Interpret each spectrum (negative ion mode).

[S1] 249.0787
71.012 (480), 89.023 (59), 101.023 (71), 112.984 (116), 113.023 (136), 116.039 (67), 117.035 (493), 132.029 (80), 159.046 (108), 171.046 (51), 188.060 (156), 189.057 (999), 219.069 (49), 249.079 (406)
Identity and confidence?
Neutral losses: C2H4O2 to 189.057, C5H8O4 to 117.035. Small ions: 89.023 C3H5O3-, 71.012 C3H3O2-. Retention 1.6 min. Collision energy 30.

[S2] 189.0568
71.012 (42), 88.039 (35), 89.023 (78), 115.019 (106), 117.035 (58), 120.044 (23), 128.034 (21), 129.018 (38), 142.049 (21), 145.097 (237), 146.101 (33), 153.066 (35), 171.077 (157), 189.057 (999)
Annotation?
Small ions: 89.023 C3H5O3-, 71.012 C3H3O2-. Often a marker: 89.023 (lactate); isomers are possible. Retention 1.6 min. Collision energy 30.

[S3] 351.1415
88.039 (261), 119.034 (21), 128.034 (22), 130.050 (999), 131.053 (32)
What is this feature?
Small ions: 88.039 C3H6NO2-. Retention 1.6 min. Collision energy 30.

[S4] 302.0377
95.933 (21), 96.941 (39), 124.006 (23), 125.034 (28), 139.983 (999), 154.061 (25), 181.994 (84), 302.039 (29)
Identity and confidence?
Neutral losses: C6H10O5 to 139.983. Retention 1.6 min. Collision energy 30.

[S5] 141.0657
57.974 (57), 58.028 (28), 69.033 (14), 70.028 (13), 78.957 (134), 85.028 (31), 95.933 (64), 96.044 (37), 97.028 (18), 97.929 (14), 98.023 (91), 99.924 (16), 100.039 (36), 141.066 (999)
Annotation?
Best ion formula, uncertain: C6H9N2O2-. This ion alone may not settle the call. Retention 1.6 min. Collision energy 30.

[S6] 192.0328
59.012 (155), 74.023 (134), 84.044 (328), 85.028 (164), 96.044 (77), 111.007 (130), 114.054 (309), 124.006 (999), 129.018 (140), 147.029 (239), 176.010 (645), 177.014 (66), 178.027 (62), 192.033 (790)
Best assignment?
Best ion formula, uncertain: C6H10NO4S-. This ion alone may not settle the call. Confidence 0.51. Retention 1.7 min. Collision energy 30.
Peak assignments: 59.012: C2H3O2-; 74.023: C2H4NO2-; 84.044: C4H6NO-; 85.028: C4H5O2-; 96.044: C5H6NO- (loss of CH4O3S); 111.007: C5H3O3- (loss of CH7NOS); 114.054: C5H8NO2- (loss of CH2O2S); 124.006: C2H6NO3S- (loss of C4H4O); 129.018: C5H5O4- (loss of CH5NS); 192.033: C6H10NO4S- precursor

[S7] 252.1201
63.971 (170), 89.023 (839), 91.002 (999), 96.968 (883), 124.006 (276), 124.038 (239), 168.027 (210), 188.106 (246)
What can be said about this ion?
Neutral losses: CH2O2 + H2O to 188.106. Small ions: 89.023 C3H5O3-. Often a marker: 89.023 (lactate); isomers are possible. Retention 1.7 min. Collision energy 30.

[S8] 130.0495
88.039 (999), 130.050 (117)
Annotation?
Ion C5H8NO3-, likely [M-H]- of C5H9NO3; structure open. Likely class: Carboxylic acids and derivatives. This scan alone may not settle the call. Confidence 0.92. Retention 1.7 min. Collision energy 30.
Structure candidates for C5H9NO3 [M-H]-, most likely first: 4-hydroxyproline, O=C(O)C1CC(O)CN1 (44%); N-acetylalanine, CC(=O)NC(C)C(=O)O (8%); 2-(2-hydroxyprop-2-enylamino)acetic acid, C=C(O)CNCC(=O)O (4%); 3-hydroxy-1-methylazetidine-2-carboxylic acid, CN1CC(O)C1C(=O)O (3%); none of these (41%)
Peak assignments: 88.039: C3H6NO2- (loss of C2H2O); 130.050: C5H8NO3- precursor

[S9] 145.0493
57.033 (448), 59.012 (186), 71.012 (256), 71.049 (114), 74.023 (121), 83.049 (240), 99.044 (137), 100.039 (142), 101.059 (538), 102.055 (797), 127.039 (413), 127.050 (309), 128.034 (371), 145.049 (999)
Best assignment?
Composition C6H9O4-; not identified further. Confidence 0.90. The spectrum may be mixed. Retention 1.7 min. Collision energy 30.
Peak assignments: 57.033: C3H5O- (loss of C3H4O3); 59.012: C2H3O2- (loss of C4H6O2); 71.012: C3H3O2- (loss of C3H6O2); 71.049: C4H7O- (loss of C2H2O3); 83.049: C5H7O- (loss of CH2O3); 99.044: C5H7O2- (loss of CH2O2); 101.059: C5H9O2- (loss of CO2); 127.039: C6H7O3- (loss of H2O); 145.049: C6H9O4- precursor

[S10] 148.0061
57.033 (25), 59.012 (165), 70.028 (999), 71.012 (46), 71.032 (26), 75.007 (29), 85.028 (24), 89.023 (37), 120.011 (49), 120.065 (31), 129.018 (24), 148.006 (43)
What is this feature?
Best ion formula, uncertain: C4H6NO3S-. Confidence 0.44. Retention 1.7 min. Collision energy 30.
Peak assignments: 59.012: C2H3O2- (loss of C2H3NOS); 70.028: C3H4NO- (loss of CH2O2S); 71.012: C3H3O2- (loss of CH3NOS); 120.011: C3H6NO2S- (loss of CO); 148.006: C4H6NO3S- precursor

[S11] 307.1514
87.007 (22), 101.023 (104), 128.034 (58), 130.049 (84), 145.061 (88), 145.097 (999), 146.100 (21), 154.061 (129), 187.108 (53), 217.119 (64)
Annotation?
[M-H]- of C12H24N2O7, probably fructosyl-lysine, NC(CCCCNCC(=O)C(O)C(O)C(O)CO)C(=O)O. Likely class: Carboxylic acids and derivatives. Confidence 0.82. Retention 1.7 min. Collision energy 30.
Structure candidates for C12H24N2O7 [M-H]-, most likely first: fructosyl-lysine, NC(CCCCNCC(=O)C(O)C(O)C(O)CO)C(=O)O (82%); none of these (18%)
Peak assignments: 101.023: C4H5O3-; 128.034: C5H6NO3-; 130.049: C5H8NO3-; 145.061: C5H9N2O3-; 145.097: C6H13N2O2- (*NCCCCC(N)C(=O)O); 187.108: C8H15N2O3- (*C(=O)CNCCCCC(N)C(=O)O); 217.119: C9H17N2O4- (*C(O)C(=O)CNCCCCC(N)C(=O)O)

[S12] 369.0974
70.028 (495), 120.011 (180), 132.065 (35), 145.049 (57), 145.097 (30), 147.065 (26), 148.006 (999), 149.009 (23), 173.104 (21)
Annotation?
Small ions: 70.028 C3H4NO-. Ranked ion formulas (unconfirmed): C12H21N2O9S- (100% of fragment height). Retention 1.7 min. Collision energy 30.

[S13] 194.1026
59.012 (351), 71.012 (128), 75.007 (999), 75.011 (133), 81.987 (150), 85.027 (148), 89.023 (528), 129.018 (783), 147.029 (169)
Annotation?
Best ion formula, uncertain: C7H16NO5-. This scan alone may not settle the call. Confidence 0.90. Retention 1.7 min. Collision energy 30.
Structure candidates for C7H17NO5 [M-H]-, most likely first: meglumine, CNCC(O)C(O)C(O)C(O)CO (28%); none of these (72%)
Peak assignments: 59.012: C2H3O2-; 71.012: C3H3O2-; 75.007: C2H3O3-; 85.027: C4H5O2-; 89.023: C3H5O3-

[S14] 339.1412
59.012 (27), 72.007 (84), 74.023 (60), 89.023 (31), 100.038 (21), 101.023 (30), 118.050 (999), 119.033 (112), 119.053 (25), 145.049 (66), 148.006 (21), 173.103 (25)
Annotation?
Small ions: 118.050 C4H8NO3-, 74.023 C2H4NO2-, 72.007 C2H2NO2-. Ranked ion formulas (unconfirmed): C13H27N2O4S2- (89% of fragment height); C12H23N2O9- (81% of fragment height). Retention 1.7 min. Collision energy 30.

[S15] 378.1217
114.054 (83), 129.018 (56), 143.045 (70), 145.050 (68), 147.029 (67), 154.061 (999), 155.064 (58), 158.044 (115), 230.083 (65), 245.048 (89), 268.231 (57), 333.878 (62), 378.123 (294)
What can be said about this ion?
Ranked ion formulas (unconfirmed): C17H21N3O5P- (88% of fragment height). Retention 1.7 min. Collision energy 30.

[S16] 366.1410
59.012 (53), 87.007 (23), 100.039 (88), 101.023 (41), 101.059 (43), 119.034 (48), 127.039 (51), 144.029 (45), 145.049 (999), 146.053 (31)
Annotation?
Small ions: 59.012 C2H3O2-. Ranked ion formulas (unconfirmed): C13H25N3O7P- (95% of fragment height). Retention 1.7 min. Collision energy 30.

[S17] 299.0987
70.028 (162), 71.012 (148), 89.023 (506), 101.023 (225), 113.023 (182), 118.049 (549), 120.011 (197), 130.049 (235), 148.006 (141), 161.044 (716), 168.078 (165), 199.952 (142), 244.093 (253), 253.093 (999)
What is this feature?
Composition C10H19O10-; not identified further. This scan alone may not settle the call. Confidence 0.96. Retention 1.7 min. Collision energy 30.
Peak assignments: 71.012: C3H3O2-; 89.023: C3H5O3-; 101.023: C4H5O3-; 113.023: C5H5O3-; 161.044: C6H9O5-; 253.093: C9H17O8- (loss of CH2O2)

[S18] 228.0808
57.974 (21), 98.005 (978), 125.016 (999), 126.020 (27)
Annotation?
[M-H]- of C9H15N3O2S, probably Ergothioneine, C[N+](C)(C)C(Cc1cnc([S-])[nH]1)C(=O)O. Likely class: Carboxylic acids and derivatives. Confidence 0.83. Retention 1.7 min. Collision energy 30.
Structure candidates for C9H15N3O2S [M-H]-, most likely first: Ergothioneine, C[N+](C)(C)C(Cc1cnc([S-])[nH]1)C(=O)O (83%); none of these (17%)
Peak assignments: 98.005: C4H4NS-; 125.016: C5H5N2S-

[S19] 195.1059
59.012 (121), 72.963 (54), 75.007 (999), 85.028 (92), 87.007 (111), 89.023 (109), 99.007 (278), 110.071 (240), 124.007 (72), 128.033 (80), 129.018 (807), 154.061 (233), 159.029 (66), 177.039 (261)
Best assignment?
Best ion formula, uncertain: C7H16NO5-. The selected precursor is its M+1 isotope peak. Confidence 0.90. Retention 1.7 min. Collision energy 30.

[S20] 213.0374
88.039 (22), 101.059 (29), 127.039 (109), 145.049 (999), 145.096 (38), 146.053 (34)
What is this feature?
Best ion formula, uncertain: C7H10NaO6-. This ion alone may not settle the call. Confidence 0.63. Retention 1.7 min. Collision energy 30.
Peak assignments: 127.039: C6H7O3- (loss of CH3NaO3); 145.049: C6H9O4- (loss of CHNaO2)

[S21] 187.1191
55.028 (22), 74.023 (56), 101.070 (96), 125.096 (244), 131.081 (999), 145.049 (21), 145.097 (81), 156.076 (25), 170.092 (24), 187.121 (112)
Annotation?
[M-H]- of C7H16N4O2, probably Targinine, CNC(=N)NCCCC(N)C(=O)O. Likely class: Carboxylic acids and derivatives. Confidence 0.82. Retention 1.7 min. Collision energy 30.
Structure candidates for C7H16N4O2 [M-H]-, most likely first: Targinine, CNC(=N)NCCCC(N)C(=O)O (82%); none of these (18%)
Peak assignments: 101.070: C4H9N2O- (loss of C3H6N2O); 131.081: C5H11N2O2- (*NCCCC(N)C(=O)O); 145.097: C6H13N2O2- (loss of CH2N2); 187.121: C7H15N4O2- precursor

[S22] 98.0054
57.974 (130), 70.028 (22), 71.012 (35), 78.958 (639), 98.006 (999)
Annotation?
Best ion formula, uncertain: C4H4NS-. May be an in-source fragment. Retention 1.8 min. Collision energy 30.

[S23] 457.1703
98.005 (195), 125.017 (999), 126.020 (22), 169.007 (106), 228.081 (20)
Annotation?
[2M-H]- of C9H15N3O2S; best candidate, uncertain: Ergothioneine, C[N+](C)(C)C(Cc1cnc([S-])[nH]1)C(=O)O. This ion alone may not settle the call. Confidence 0.55. Retention 1.8 min. Collision energy 30.
Peak assignments: 98.005: C4H4NS-; 125.017: C5H5N2S-; 169.007: C6H5N2O2S-

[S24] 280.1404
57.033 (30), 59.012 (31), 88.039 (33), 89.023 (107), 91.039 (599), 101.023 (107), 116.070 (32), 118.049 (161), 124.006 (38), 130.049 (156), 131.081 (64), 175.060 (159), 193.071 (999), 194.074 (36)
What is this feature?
Small ions: 118.049 C4H8NO3-, 91.039 C3H7O3-, 89.023 C3H5O3-. Retention 1.8 min. Collision energy 30.

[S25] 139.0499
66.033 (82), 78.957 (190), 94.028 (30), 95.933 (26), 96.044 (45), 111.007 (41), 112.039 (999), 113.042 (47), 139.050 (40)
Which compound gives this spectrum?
Ion C6H7N2O2-, likely [M-H]- of C6H8N2O2; structure open. Confidence 0.86. Retention 1.8 min. Collision energy 30.
Peak assignments: 66.033: C4H4N- (loss of C2H3NO2); 96.044: C5H6NO- (loss of HNCO); 112.039: C5H6NO2- (loss of HCN); 139.050: C6H7N2O2- precursor

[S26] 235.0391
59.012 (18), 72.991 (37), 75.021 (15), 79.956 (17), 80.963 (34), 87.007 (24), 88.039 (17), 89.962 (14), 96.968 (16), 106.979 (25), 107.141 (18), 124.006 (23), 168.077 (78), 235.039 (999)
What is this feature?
Small ions: 88.039 C3H6NO2-, 87.007 C3H3O3-, 72.991 C2HO3-, 59.012 C2H3O2-. Retention 1.8 min. Collision energy 30.

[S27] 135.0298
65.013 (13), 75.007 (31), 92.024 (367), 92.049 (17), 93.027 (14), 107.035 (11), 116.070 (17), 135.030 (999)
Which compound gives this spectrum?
Best ion formula, uncertain: C4H7O5-. This ion alone may not settle the call. Retention 1.8 min. Collision energy 30.

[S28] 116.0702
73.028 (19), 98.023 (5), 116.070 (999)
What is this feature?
Ion C5H10NO2-, likely [M-H]- of C5H11NO2; structure open. This scan alone may not settle the call. Confidence 0.79. Retention 1.8 min. Collision energy 30.
Peak assignments: 73.028: C3H5O2- (loss of C2H5N); 116.070: C5H10NO2- precursor

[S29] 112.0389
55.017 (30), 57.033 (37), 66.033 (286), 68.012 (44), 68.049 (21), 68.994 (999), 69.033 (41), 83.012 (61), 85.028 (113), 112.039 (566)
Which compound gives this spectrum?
Neutral losses: HCN to 85.028, CH2O2 to 66.033. Retention 1.8 min. Collision energy 30.

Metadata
Organism: Mus musculus
Acquired on: Thermo Q Exactive Orbitrap
Study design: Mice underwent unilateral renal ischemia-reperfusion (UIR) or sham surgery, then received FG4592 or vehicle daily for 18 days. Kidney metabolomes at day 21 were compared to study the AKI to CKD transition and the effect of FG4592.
Sample metadata: time: day 21 after surgery; strain: C57BL/6; treatment: unilateral ischemia-reperfusion (UIR); material: kidney; method: negative mode
Title: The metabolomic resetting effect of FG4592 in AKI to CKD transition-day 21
